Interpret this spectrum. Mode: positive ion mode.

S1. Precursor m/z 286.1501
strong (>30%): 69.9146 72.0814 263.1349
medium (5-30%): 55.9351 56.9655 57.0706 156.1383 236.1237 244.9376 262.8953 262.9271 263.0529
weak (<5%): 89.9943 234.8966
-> Fragments with one fitting formula: 72.0814 C4H10N+, 57.0706 C4H9+. No confident formula. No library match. Retention 245 s.

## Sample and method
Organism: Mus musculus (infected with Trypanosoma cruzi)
Instrument: Q Exactive
Preparation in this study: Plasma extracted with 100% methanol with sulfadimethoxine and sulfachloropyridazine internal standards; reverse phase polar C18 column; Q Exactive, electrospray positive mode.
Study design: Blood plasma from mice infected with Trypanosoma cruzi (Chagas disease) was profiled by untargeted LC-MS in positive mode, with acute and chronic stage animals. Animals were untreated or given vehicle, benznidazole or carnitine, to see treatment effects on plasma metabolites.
Run details: material: blood plasma; method: polar C18, positive mode, Q Exactive; latitude and longitude as deposited: 35.19 N, 97.44 W; extract: methanol (100%); health: acute Chagas disease; treatment: vehicle
Title: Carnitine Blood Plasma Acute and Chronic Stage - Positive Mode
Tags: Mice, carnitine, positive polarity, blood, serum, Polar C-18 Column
